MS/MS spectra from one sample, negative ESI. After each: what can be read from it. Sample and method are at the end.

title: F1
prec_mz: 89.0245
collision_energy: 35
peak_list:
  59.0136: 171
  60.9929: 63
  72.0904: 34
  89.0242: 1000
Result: Neutral losses: C2H4 to 60.9929, CH2O to 59.0136. Main product ions: 60.9929 CHO3-, 59.0136 C2H3O2-. C3H5O3-; most likely C3H6O3 as [M-H]-. No structure assigned. Retention 9.4 min.
Ranked candidates for C3H6O3 [M-H]-: 3-hydroxypropionic acid, O=C(O)CCO 0.14 | oxetane-2,2-diol, OC1(O)CCO1 0.12 | 3-(hydroxymethyl)oxiran-2-ol, OCC1OC1O 0.06 | 2-methyloxirane-2,3-diol, CC1(O)OC1O 0.06 | Methoxyacetic acid, COCC(=O)O 0.05 | none of these 0.57

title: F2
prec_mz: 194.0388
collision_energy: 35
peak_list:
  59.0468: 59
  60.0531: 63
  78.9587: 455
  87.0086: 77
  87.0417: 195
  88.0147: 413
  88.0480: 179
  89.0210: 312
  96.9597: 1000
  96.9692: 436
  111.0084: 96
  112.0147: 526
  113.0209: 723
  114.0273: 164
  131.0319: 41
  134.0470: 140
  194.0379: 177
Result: Low-mass fragments fit 134.0470 C5H4N5-. Retention 9.4 min.

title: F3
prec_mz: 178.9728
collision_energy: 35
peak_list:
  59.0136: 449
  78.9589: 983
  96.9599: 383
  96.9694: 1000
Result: Reads as salt cluster ion (C2H5O6PNa-). Retention 9.4 min.

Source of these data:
Species: Homo sapiens
Acquired on: Thermo Orbitrap Fusion Lumos Tribrid
Method: HILIC negative mode
Clinical group: leukemia
Material: pre-infusion CD19 CAR-T cells
Sample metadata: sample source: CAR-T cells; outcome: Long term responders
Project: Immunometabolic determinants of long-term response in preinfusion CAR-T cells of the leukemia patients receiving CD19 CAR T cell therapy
